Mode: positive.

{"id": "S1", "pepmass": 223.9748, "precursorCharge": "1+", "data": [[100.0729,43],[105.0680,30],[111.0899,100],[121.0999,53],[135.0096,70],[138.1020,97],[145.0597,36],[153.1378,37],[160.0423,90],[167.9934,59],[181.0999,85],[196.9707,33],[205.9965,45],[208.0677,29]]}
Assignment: No formula scored well. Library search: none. tR 1285 s. CE 15.

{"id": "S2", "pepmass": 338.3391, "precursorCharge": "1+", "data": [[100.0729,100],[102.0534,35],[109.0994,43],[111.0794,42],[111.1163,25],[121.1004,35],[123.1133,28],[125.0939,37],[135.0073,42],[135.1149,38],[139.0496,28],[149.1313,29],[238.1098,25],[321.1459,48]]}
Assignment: Tentative composition C22H44NO+. Some main peaks are unassigned, so the spectrum may be mixed. tR 1291 s. CE 24.6.

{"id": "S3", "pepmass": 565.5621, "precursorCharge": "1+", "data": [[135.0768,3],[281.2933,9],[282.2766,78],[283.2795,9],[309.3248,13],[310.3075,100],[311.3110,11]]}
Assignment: [M+H]+ of C36H72N2O2; a weak lead is N-[2-(hexadecanoylamino)ethyl]octadecanamide, CCCCCCCCCCCCCCCCCC(=O)NCCNC(=O)CCCCCCCCCCCCCCC or something close to it. This scan alone may not settle the call. tR 1292 s. CE 43.
Candidates for C36H72N2O2 [M+H]+, with the chance of each: N-[2-(hexadecanoylamino)ethyl]octadecanamide, CCCCCCCCCCCCCCCCCC(=O)NCCNC(=O)CCCCCCCCCCCCCCC 0.61; something else 0.39
Peak formulas, by exact mass: 282.2766 = C18H36NO+; 310.3075 = C20H40NO+

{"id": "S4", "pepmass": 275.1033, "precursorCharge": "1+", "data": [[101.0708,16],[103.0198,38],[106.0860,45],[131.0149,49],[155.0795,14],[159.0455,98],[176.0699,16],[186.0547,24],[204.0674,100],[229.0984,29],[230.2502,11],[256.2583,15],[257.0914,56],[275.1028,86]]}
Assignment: Losses from the precursor: H2O to 257.0914, CH2O2 to 229.0984. Small ions: 155.0795 C7H11N2O2+. No formula scored well. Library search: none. tR 1293 s. CE 20.

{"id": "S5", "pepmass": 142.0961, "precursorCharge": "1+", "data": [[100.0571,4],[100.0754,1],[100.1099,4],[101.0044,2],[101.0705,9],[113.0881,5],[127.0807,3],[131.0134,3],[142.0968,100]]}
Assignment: The ion is C6H12N3O+. This scan alone may not settle the call. tR 1302 s. CE 8.9.

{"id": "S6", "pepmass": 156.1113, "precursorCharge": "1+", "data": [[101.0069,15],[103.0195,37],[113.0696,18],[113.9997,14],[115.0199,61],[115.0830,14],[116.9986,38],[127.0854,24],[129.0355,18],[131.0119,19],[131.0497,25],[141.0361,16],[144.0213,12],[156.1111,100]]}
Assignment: Small ions: 127.0854 C6H11N2O+, 113.0696 C5H9N2O+. No formula scored well. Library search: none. tR 1303 s. CE 10.

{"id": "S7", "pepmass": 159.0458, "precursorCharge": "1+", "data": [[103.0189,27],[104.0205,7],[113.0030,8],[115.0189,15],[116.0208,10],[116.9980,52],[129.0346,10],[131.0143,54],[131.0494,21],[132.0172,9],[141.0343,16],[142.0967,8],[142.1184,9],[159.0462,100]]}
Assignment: Losses from the precursor: H2O to 141.0343, CO to 131.0494, C2H4 to 131.0143, C3H6 to 116.9980. No formula scored well. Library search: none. tR 1313 s. CE 10.

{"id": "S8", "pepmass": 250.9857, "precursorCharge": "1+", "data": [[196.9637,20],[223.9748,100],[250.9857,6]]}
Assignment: Reads as inorganic or metal-containing ion. This scan alone may not settle the call. tR 1314 s. CE 18.

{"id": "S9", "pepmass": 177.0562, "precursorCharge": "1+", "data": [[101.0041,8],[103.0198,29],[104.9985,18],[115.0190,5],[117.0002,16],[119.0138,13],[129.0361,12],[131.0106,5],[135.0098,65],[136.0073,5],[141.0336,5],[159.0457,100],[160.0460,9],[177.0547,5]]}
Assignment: Probably not a sample metabolite as such: aluminium adduct ion, AlC5H12NO4+. tR 1314 s. CE 11.7.

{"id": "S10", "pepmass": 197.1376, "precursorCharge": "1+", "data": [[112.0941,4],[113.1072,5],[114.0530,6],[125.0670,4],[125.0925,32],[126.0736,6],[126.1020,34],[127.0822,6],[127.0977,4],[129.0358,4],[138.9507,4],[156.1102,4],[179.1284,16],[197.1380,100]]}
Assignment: No formula scored well. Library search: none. tR 1317 s. CE 13.

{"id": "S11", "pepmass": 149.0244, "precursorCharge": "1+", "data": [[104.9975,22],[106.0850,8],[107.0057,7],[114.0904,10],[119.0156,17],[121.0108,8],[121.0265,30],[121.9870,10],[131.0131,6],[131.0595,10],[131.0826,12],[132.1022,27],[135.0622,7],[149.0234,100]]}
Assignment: Losses from the precursor: H2O to 131.0131. No formula scored well. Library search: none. tR 1318 s. CE 9.

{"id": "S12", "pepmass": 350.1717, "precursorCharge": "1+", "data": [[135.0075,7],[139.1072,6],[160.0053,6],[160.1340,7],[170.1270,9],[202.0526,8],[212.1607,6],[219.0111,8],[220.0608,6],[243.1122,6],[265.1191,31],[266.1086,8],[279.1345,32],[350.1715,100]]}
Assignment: Small ions: 170.1270 C8H16N3O+. Formula candidates: C14H28N3O5S+ (score 0.10, explains 34%). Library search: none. tR 1319 s. CE 26.

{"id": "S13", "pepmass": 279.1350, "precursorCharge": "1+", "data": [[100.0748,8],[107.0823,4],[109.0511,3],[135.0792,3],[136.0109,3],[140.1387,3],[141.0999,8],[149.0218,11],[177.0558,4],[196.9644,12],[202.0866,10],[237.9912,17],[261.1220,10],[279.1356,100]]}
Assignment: Small ions: 135.0792 C9H11O+, 100.0748 C5H10NO+. No formula scored well. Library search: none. tR 1320 s. CE 20.

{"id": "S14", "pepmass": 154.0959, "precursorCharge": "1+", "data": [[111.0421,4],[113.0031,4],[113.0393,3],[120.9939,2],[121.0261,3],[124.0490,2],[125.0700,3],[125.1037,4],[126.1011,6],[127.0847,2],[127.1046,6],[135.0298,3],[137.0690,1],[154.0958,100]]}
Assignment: Losses from the precursor: NH3 to 137.0690, HCN to 127.0847, CO to 126.1011. Small ions: 137.0690 C7H9N2O+, 126.1011 C6H12N3+, 125.0700 C6H9N2O+, 124.0490 C5H6N3O+. No formula scored well. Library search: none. tR 1320 s. CE 10.

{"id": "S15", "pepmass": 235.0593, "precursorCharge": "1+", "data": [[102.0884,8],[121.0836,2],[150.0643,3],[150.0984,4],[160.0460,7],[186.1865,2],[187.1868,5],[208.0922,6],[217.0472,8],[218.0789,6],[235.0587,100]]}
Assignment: Losses from the precursor: H2O to 217.0472. No formula scored well. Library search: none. tR 1322 s. CE 16.

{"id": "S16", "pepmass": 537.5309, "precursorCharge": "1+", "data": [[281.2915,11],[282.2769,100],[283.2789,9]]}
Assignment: [M+H]+ of C34H68N2O2; a weak lead is N-[2-(hexadecanoylamino)ethyl]hexadecanamide, CCCCCCCCCCCCCCCC(=O)NCCNC(=O)CCCCCCCCCCCCCCC or something close to it. Class: Fatty Acyls. tR 1326 s. CE 41.
Candidates for C34H68N2O2 [M+H]+, with the chance of each: N-[2-(hexadecanoylamino)ethyl]hexadecanamide, CCCCCCCCCCCCCCCC(=O)NCCNC(=O)CCCCCCCCCCCCCCC 0.66; something else 0.34
Peak formulas, by exact mass: 281.2915 = C18H37N2+; 282.2769 = C18H36NO+

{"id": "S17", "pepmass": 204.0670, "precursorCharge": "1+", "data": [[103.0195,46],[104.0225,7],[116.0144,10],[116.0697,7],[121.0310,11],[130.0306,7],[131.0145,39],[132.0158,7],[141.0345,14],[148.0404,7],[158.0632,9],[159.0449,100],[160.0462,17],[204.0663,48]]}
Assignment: Losses from the precursor: CH3NO to 159.0449. Small ions: 116.0697 C5H10NO2+. No formula scored well. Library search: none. tR 1327 s. CE 14.

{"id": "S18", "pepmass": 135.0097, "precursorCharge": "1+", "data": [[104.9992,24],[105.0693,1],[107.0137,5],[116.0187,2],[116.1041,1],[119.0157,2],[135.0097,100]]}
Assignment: Losses from the precursor: CO to 107.0137, CH2O to 104.9992. Formula candidates: C4H7O3S+ (score 0.19, explains 41%). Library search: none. tR 1331 s. CE 8.

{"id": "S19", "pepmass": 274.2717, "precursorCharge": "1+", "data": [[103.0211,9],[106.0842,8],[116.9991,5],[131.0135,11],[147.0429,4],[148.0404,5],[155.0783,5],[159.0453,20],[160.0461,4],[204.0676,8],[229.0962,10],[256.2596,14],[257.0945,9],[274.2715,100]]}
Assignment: Ion C16H36NO2+, likely [M+H]+ of C16H35NO2; structure open. tR 1335 s. CE 19.

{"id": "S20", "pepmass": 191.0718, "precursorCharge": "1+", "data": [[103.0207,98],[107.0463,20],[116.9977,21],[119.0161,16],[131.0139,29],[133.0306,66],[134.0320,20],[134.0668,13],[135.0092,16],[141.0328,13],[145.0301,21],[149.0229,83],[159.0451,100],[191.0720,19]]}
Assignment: Losses from the precursor: CH4O to 159.0451, C2H6O to 145.0301, C4H8 to 135.0092. No formula scored well. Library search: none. tR 1336 s. CE 13.

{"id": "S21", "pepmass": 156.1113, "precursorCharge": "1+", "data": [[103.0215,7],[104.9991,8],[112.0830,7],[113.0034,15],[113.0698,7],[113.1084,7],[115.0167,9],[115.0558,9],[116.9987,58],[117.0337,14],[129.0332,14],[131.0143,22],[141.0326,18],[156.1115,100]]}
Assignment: Small ions: 113.0698 C5H9N2O+. No formula scored well. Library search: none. tR 1336 s. CE 10.

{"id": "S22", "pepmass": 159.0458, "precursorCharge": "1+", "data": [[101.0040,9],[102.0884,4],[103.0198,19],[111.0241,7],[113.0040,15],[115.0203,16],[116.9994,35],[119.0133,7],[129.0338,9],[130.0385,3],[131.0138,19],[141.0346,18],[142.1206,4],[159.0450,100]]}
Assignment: Losses from the precursor: H2O to 141.0346, C2H4 to 131.0138, C3H6 to 116.9994, C2H6O to 113.0040. No formula scored well. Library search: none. tR 1340 s. CE 10.

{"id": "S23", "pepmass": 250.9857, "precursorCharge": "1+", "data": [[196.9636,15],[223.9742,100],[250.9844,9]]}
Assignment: Reads as inorganic or metal-containing ion. This scan alone may not settle the call. tR 1340 s. CE 18.

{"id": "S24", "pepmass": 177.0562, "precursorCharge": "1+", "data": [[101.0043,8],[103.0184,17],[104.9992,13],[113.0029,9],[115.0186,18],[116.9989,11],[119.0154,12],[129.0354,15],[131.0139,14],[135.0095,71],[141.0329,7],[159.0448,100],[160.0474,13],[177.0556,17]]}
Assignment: Probably not a sample metabolite as such: aluminium adduct ion, AlC5H12NO4+. tR 1341 s. CE 11.7.

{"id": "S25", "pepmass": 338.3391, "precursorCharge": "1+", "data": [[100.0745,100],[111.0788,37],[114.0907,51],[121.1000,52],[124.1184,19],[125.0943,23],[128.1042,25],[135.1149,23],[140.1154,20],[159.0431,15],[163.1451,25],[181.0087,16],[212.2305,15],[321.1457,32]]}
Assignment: The ion is C22H44NO+. tR 1344 s. CE 24.6.

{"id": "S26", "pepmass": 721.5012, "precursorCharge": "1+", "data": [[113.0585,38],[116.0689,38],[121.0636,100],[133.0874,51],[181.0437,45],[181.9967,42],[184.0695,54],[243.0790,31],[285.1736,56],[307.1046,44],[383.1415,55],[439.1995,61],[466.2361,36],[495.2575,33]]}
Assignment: Small ions: 121.0636 C8H9O+, 116.0689 C5H10NO2+, 113.0585 C6H9O2+. No formula scored well. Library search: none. tR 1349 s. CE 55.

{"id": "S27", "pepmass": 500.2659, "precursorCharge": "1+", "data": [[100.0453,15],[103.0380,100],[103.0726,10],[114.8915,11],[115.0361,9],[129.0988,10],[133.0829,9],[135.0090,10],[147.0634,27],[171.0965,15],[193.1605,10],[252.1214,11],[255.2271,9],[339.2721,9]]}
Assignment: Small ions: 147.0634 C6H11O4+, 103.0380 C4H7O3+. No formula scored well. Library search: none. tR 1354 s. CE 38.

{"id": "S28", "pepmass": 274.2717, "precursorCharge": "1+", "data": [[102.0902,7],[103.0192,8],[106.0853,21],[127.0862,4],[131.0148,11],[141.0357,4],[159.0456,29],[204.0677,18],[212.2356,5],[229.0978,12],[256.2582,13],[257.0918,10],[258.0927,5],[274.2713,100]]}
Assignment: Ion C16H36NO2+, likely [M+H]+ of C16H35NO2; structure open. tR 1355 s. CE 19.

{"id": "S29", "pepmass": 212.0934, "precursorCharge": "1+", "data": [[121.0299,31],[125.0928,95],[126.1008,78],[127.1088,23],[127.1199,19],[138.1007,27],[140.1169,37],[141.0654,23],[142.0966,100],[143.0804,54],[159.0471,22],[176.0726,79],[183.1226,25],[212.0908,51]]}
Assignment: Losses from the precursor: 2 H2O to 176.0726, C3H9NO2 to 121.0299. Small ions: 138.1007 C7H12N3+, 126.1008 C6H12N3+. No formula scored well. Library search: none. tR 1355 s. CE 14.5.

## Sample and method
Organism: Homo sapiens
Instrument: Agilent 6550 QTOF
Material: follicular fluid
Method: HILIC positive mode
Clinical group: unexplained infertility
Sample: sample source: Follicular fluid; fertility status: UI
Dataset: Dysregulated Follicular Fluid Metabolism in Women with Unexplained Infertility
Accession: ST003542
